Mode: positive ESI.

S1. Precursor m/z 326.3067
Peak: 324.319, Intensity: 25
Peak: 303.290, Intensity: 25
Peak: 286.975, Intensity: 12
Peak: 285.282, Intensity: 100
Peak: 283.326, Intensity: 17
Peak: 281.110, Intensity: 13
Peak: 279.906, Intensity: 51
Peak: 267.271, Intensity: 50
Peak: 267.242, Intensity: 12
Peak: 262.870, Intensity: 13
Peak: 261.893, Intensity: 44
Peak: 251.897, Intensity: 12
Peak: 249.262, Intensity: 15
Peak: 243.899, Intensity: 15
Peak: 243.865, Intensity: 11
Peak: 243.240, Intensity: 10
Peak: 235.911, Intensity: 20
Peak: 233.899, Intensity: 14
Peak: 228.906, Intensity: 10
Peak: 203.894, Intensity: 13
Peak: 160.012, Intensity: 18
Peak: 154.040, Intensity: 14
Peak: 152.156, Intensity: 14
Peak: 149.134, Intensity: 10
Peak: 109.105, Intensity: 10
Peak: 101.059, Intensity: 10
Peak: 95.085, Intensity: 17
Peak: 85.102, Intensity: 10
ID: Tentative composition C20H40NO2+. Much of the strong signal is not assigned to this ion. Elutes at 663 s.

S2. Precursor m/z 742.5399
Peak: 742.545, Intensity: 30
Peak: 740.538, Intensity: 7
Peak: 739.532, Intensity: 7
Peak: 739.459, Intensity: 4
Peak: 738.438, Intensity: 4
Peak: 725.839, Intensity: 4
Peak: 680.454, Intensity: 4
Peak: 654.710, Intensity: 4
Peak: 605.558, Intensity: 3
Peak: 603.555, Intensity: 4
Peak: 602.730, Intensity: 4
Peak: 602.525, Intensity: 30
Peak: 601.525, Intensity: 59 <C39H69O4+ (C2H8NO4P lost)>
Peak: 584.189, Intensity: 3
Peak: 556.472, Intensity: 4
Peak: 556.401, Intensity: 3
Peak: 409.065, Intensity: 3
Peak: 395.249, Intensity: 3
Peak: 368.309, Intensity: 4
Peak: 313.268, Intensity: 7
Peak: 304.207, Intensity: 3
Peak: 265.253, Intensity: 4
Peak: 257.249, Intensity: 3
Peak: 240.194, Intensity: 4
Peak: 184.073, Intensity: 100 <C9H12O4+•>
Peak: 150.135, Intensity: 3
Peak: 126.002, Intensity: 3
Peak: 125.002, Intensity: 4
ID: The ion is C41H77NO8P+. Class: Glycerophospholipids. This scan alone may not settle the call. Elutes at 666 s.

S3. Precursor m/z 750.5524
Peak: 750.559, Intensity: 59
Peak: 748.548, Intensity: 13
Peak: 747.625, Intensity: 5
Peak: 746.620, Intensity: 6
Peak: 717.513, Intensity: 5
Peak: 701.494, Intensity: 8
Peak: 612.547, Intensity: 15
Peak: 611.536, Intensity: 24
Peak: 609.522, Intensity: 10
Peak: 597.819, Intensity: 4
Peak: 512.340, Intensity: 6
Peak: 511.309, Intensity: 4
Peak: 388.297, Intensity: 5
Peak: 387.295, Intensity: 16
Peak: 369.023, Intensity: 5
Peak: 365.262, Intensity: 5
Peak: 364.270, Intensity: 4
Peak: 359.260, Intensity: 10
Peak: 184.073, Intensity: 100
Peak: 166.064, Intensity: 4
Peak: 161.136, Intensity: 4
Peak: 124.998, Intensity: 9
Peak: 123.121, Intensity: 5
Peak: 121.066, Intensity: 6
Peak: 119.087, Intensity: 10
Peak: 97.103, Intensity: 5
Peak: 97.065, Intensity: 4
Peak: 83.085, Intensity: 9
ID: Fragments with one fitting formula: 121.066 C8H9O+, 83.085 C6H11+. No formula scored well. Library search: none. Elutes at 667 s.

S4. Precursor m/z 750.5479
Peak: 750.547, Intensity: 32 <C40H81NO7PS+ precursor>
Peak: 748.558, Intensity: 15
Peak: 748.495, Intensity: 5
Peak: 747.603, Intensity: 6
Peak: 747.532, Intensity: 3
Peak: 612.548, Intensity: 11
Peak: 611.545, Intensity: 11 <C38H75O3S+ (C2H6NO4P lost)>
Peak: 609.534, Intensity: 8 <C38H73O3S+ (C2H8NO4P lost)>
Peak: 577.518, Intensity: 4
Peak: 510.228, Intensity: 3
Peak: 388.296, Intensity: 5
Peak: 387.291, Intensity: 15 <C25H39O3+>
Peak: 364.263, Intensity: 7 <C18H39NO4P+>
Peak: 361.277, Intensity: 7
Peak: 359.258, Intensity: 5
Peak: 356.050, Intensity: 3
Peak: 343.775, Intensity: 4
Peak: 296.121, Intensity: 4
Peak: 280.270, Intensity: 3
Peak: 269.227, Intensity: 5 <C20H29+>
Peak: 198.008, Intensity: 3
Peak: 184.075, Intensity: 100 <C5H15NO4P+>
Peak: 175.923, Intensity: 4
Peak: 163.196, Intensity: 3
Peak: 162.134, Intensity: 3
Peak: 135.124, Intensity: 4
Peak: 115.070, Intensity: 3
Peak: 107.091, Intensity: 3
ID: Tentative composition C40H81NO7PS+. Elutes at 670 s.

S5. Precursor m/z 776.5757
Peak: 776.585, Intensity: 18 <C42H83NO9P+ precursor>
Peak: 774.566, Intensity: 9
Peak: 773.526, Intensity: 4
Peak: 773.042, Intensity: 2
Peak: 772.593, Intensity: 3
Peak: 772.563, Intensity: 3
Peak: 756.565, Intensity: 4
Peak: 638.558, Intensity: 3
Peak: 637.552, Intensity: 3
Peak: 636.566, Intensity: 2
Peak: 635.552, Intensity: 4
Peak: 631.560, Intensity: 2
Peak: 519.238, Intensity: 2
Peak: 413.297, Intensity: 2
Peak: 390.279, Intensity: 2
Peak: 387.287, Intensity: 5
Peak: 372.111, Intensity: 2
Peak: 364.271, Intensity: 2
Peak: 363.041, Intensity: 2
Peak: 339.302, Intensity: 3
Peak: 285.001, Intensity: 2
Peak: 282.281, Intensity: 2
Peak: 204.086, Intensity: 2
Peak: 185.074, Intensity: 3
Peak: 184.074, Intensity: 100 <C5H15NO4P+>
Peak: 134.105, Intensity: 2
Peak: 125.003, Intensity: 3
Peak: 86.095, Intensity: 3
ID: A weak lead: PC 34:1;O, C42H82NO9P, [M+H]+. Elutes at 674 s.

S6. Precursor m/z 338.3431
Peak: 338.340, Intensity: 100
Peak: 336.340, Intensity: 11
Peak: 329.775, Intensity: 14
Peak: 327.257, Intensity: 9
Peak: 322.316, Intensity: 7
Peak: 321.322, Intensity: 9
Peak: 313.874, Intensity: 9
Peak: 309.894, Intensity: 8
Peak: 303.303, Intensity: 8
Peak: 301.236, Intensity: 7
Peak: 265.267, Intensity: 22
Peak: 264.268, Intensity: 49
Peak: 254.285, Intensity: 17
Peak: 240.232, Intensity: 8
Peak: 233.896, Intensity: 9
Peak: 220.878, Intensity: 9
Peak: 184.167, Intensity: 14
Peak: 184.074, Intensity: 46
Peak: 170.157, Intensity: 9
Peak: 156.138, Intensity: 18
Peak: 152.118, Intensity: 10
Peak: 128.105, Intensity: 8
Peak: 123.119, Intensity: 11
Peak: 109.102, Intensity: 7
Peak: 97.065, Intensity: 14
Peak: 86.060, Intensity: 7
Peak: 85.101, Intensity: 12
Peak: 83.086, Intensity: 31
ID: Fragments with one fitting formula: 109.102 C8H13+, 97.065 C6H9O+, 85.101 C6H13+, 83.086 C6H11+. No formula scored well. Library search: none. Elutes at 676 s.

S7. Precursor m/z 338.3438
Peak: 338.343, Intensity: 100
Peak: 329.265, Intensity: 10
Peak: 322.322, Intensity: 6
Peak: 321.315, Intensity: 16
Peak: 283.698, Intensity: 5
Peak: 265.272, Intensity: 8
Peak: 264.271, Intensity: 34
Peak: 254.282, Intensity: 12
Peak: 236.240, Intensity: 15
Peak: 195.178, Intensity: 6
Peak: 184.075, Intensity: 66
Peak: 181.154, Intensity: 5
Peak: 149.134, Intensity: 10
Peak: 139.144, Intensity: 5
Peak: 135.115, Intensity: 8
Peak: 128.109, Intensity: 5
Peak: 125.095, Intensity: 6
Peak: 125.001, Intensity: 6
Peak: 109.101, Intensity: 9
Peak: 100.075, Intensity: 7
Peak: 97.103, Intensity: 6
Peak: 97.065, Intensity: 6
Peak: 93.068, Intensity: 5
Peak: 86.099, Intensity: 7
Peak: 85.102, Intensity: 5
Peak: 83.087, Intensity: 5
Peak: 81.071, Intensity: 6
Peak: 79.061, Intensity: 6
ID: Fragments with one fitting formula: 109.101 C8H13+, 85.102 C6H13+, 81.071 C6H9+. No formula scored well. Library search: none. Elutes at 678 s.

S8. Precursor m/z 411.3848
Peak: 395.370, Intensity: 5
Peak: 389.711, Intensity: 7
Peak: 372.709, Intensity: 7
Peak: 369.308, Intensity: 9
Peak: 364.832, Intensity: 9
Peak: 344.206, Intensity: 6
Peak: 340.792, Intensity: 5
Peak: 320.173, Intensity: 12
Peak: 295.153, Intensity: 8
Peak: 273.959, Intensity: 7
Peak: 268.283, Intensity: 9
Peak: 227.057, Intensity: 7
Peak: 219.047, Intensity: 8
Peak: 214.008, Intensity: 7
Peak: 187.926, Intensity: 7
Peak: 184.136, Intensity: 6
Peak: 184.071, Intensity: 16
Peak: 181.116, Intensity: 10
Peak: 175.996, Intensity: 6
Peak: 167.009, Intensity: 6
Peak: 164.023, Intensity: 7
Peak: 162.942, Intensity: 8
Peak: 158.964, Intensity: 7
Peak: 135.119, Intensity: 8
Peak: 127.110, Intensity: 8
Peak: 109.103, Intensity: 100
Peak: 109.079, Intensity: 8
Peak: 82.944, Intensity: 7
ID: Tentative composition C26H51O3+. This scan alone may not settle the call. Much of the strong signal is not assigned to this ion. Elutes at 680 s.

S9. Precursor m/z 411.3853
Peak: 411.386, Intensity: 7 <C26H51O3+ precursor>
Peak: 402.260, Intensity: 7
Peak: 393.383, Intensity: 15
Peak: 380.280, Intensity: 7
Peak: 360.185, Intensity: 6
Peak: 359.238, Intensity: 5
Peak: 343.195, Intensity: 5
Peak: 339.181, Intensity: 7
Peak: 250.053, Intensity: 5
Peak: 249.080, Intensity: 6
Peak: 238.258, Intensity: 5
Peak: 233.185, Intensity: 6
Peak: 229.039, Intensity: 5
Peak: 225.159, Intensity: 5
Peak: 208.098, Intensity: 9
Peak: 196.955, Intensity: 6
Peak: 187.011, Intensity: 6
Peak: 169.020, Intensity: 8
Peak: 162.860, Intensity: 8
Peak: 149.136, Intensity: 6
Peak: 137.114, Intensity: 5
Peak: 127.111, Intensity: 33
Peak: 110.105, Intensity: 10
Peak: 110.086, Intensity: 6
Peak: 109.101, Intensity: 100 <C8H13+>
Peak: 101.004, Intensity: 7
Peak: 97.002, Intensity: 8
Peak: 81.069, Intensity: 18
ID: Tentative composition C26H51O3+. This scan alone may not settle the call. Elutes at 681 s.
Ranked candidates for C26H50O3 [M+H]+: 4-(oxolan-2-yl)butan-2-yl octadecanoate, CCCCCCCCCCCCCCCCCC(=O)OC(C)CCC1CCCO1: 0.12; none of these: 0.88

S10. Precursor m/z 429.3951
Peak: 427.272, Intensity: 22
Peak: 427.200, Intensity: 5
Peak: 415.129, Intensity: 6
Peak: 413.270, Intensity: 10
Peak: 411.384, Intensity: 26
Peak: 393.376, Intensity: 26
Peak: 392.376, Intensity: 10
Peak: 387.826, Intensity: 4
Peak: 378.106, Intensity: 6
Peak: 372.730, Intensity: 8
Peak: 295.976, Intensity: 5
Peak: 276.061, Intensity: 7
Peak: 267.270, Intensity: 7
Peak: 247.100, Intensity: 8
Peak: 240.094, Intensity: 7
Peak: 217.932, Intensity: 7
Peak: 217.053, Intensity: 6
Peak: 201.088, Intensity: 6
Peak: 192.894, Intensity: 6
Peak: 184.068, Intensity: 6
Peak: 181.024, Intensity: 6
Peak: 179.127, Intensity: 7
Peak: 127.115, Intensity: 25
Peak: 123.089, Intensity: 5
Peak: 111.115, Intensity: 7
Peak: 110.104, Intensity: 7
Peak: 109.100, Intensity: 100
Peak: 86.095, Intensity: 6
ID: Tentative composition C26H53O4+. Elutes at 683 s.

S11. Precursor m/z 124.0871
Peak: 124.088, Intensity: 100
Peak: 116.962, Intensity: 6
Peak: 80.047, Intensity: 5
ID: The ion is C6H10N3+. This scan alone may not settle the call. Elutes at 688 s.

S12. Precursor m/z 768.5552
Peak: 768.555, Intensity: 72 <C43H79NO8P+ precursor>
Peak: 766.523, Intensity: 7
Peak: 765.559, Intensity: 3
Peak: 765.463, Intensity: 4
Peak: 765.030, Intensity: 3
Peak: 732.561, Intensity: 5
Peak: 718.373, Intensity: 3
Peak: 630.537, Intensity: 3
Peak: 629.555, Intensity: 8 <C41H73O4+ (C2H6NO4P lost)>
Peak: 628.536, Intensity: 48
Peak: 627.533, Intensity: 100
Peak: 461.262, Intensity: 3
Peak: 342.303, Intensity: 6 <C20H40NO3+>
Peak: 341.310, Intensity: 26 <C24H39N+•>
Peak: 339.291, Intensity: 4 <C21H39O3+>
Peak: 330.282, Intensity: 7 <C22H36NO+>
Peak: 291.225, Intensity: 3
Peak: 268.281, Intensity: 3
Peak: 233.176, Intensity: 8 <C12H25O4+>
Peak: 221.158, Intensity: 4
Peak: 184.075, Intensity: 40 <C5H15NO4P+>
Peak: 175.134, Intensity: 11 <C9H19O3+>
Peak: 146.986, Intensity: 3
Peak: 131.089, Intensity: 4
Peak: 119.086, Intensity: 4 <C9H11+>
Peak: 117.092, Intensity: 20 <C6H13O2+>
Peak: 85.101, Intensity: 3
Peak: 83.086, Intensity: 3
ID: The ion is C43H79NO8P+. Elutes at 700 s.

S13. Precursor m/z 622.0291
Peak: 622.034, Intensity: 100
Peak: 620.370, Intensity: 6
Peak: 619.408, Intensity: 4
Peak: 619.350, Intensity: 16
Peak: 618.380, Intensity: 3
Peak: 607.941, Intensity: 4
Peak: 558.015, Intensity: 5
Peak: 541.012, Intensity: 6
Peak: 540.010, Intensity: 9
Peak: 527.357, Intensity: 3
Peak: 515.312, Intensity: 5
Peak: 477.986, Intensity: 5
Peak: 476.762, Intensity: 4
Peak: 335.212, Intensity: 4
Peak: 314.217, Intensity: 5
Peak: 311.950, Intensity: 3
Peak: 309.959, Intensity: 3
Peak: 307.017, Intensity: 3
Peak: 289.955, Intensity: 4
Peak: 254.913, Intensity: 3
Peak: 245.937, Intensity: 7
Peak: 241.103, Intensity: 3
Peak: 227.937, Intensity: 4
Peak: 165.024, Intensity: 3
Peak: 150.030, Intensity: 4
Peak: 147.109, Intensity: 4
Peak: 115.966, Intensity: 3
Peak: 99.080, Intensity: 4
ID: Neutral losses: CH2O2 + H2O to 558.015. Fragments with one fitting formula: 150.030 C6H4N3O2+. No formula scored well. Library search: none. Elutes at 715 s.

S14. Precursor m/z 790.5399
Peak: 790.540, Intensity: 21 <C45H77NO8P+ precursor>
Peak: 788.610, Intensity: 6
Peak: 788.524, Intensity: 2
Peak: 788.029, Intensity: 3
Peak: 787.603, Intensity: 18
Peak: 787.052, Intensity: 2
Peak: 786.603, Intensity: 16
Peak: 786.535, Intensity: 3
Peak: 748.499, Intensity: 2
Peak: 747.507, Intensity: 3
Peak: 654.553, Intensity: 2
Peak: 653.552, Intensity: 4 <C43H73O4+ (C2H4NO4P lost)>
Peak: 651.535, Intensity: 2
Peak: 650.522, Intensity: 4
Peak: 649.515, Intensity: 7
Peak: 627.531, Intensity: 3
Peak: 605.549, Intensity: 3
Peak: 603.538, Intensity: 4 <C39H71O4+ (C6H6NO4P lost)>
Peak: 476.313, Intensity: 2
Peak: 291.215, Intensity: 2
Peak: 233.177, Intensity: 2
Peak: 196.807, Intensity: 2
Peak: 185.078, Intensity: 8
Peak: 184.074, Intensity: 100 <C5H15NO4P+>
Peak: 164.008, Intensity: 5
Peak: 124.999, Intensity: 4
Peak: 117.092, Intensity: 2
Peak: 99.081, Intensity: 2
ID: The ion is C45H77NO8P+. This scan alone may not settle the call. Elutes at 716 s.

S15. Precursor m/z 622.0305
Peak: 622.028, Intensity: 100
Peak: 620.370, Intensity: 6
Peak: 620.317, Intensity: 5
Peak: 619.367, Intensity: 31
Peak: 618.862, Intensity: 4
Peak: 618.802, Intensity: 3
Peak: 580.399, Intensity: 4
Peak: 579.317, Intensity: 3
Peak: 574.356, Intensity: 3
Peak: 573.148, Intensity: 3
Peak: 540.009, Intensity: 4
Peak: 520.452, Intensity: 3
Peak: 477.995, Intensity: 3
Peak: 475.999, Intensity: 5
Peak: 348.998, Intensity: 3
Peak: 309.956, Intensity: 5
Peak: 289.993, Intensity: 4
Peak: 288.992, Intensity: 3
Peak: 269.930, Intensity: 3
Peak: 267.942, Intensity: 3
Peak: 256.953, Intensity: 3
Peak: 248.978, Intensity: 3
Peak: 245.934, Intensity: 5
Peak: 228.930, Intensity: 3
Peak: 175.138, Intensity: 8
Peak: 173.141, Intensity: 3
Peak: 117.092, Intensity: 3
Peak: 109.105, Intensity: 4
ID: Fragments with one fitting formula: 173.141 C7H17N4O+, 117.092 C6H13O2+. No formula scored well. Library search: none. Elutes at 717 s.

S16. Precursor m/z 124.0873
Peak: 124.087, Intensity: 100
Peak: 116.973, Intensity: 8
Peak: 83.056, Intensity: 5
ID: Tentative composition C6H10N3+. This scan alone may not settle the call. Elutes at 722 s.

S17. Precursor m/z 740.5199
Peak: 740.528, Intensity: 25 <C39H76NNaO8P+ precursor>
Peak: 738.548, Intensity: 55
Peak: 697.469, Intensity: 2
Peak: 604.540, Intensity: 29
Peak: 603.536, Intensity: 100 <C37H72NaO4+ (C2H4NO4P lost)>
Peak: 599.501, Intensity: 5
Peak: 598.498, Intensity: 4
Peak: 597.490, Intensity: 14
Peak: 578.525, Intensity: 2
Peak: 577.524, Intensity: 3
Peak: 560.507, Intensity: 2
Peak: 339.290, Intensity: 5
Peak: 311.257, Intensity: 5 <C17H36NaO3+>
Peak: 308.295, Intensity: 10
Peak: 265.255, Intensity: 6 <C18H33O+>
Peak: 258.170, Intensity: 2
Peak: 247.242, Intensity: 2
Peak: 229.147, Intensity: 2
Peak: 184.073, Intensity: 8
Peak: 164.012, Intensity: 4
Peak: 145.085, Intensity: 2
Peak: 137.131, Intensity: 3
Peak: 135.115, Intensity: 4
Peak: 121.104, Intensity: 2
Peak: 120.967, Intensity: 3
Peak: 117.092, Intensity: 2
Peak: 95.086, Intensity: 2
Peak: 87.043, Intensity: 2
ID: Probably PE 34:1, C39H76NO8P, as [M+Na]+. This ion alone may not settle the call. Elutes at 723 s.

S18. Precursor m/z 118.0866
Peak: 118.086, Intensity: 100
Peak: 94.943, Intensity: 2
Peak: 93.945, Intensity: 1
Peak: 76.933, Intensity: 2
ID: Tentative composition C5H12NO2+. Elutes at 734 s.

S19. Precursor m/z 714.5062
Peak: 714.507, Intensity: 14 <C39H73NO8P+ precursor>
Peak: 712.548, Intensity: 2
Peak: 579.530, Intensity: 2
Peak: 578.522, Intensity: 27
Peak: 577.520, Intensity: 100 <C37H69O4+ (C2H4NO4P lost)>
Peak: 577.354, Intensity: 2
Peak: 575.495, Intensity: 3
Peak: 574.487, Intensity: 12 <C36H64NO4+ (C3H9O4P lost)>
Peak: 573.489, Intensity: 27 <C37H65O4+ (C2H8NO4P lost)>
Peak: 436.274, Intensity: 2
Peak: 394.257, Intensity: 2
Peak: 339.292, Intensity: 3
Peak: 313.281, Intensity: 3
Peak: 311.257, Intensity: 4
Peak: 308.298, Intensity: 5
Peak: 306.279, Intensity: 3
Peak: 282.278, Intensity: 2
Peak: 280.263, Intensity: 5
Peak: 265.251, Intensity: 5
Peak: 264.268, Intensity: 2
Peak: 263.242, Intensity: 4
Peak: 247.238, Intensity: 2
Peak: 239.239, Intensity: 5 <C16H31O+>
Peak: 184.074, Intensity: 13 <C5H15NO4P+>
Peak: 151.148, Intensity: 2
Peak: 123.114, Intensity: 2
Peak: 121.101, Intensity: 2
Peak: 97.100, Intensity: 2
ID: Tentative composition C39H73NO8P+. Elutes at 735 s.

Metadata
Organism or sample type: Mus musculus
Mass spectrometer: Bruker impact HD (Q-TOF)
Preparation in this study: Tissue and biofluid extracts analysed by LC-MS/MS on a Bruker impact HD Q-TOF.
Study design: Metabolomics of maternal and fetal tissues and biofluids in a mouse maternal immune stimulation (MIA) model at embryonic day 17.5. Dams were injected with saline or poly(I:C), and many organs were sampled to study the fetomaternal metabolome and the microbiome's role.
Material: fetal intestine
Treatment: saline (vehicle control)
Time: embryonic day 17.5
Study: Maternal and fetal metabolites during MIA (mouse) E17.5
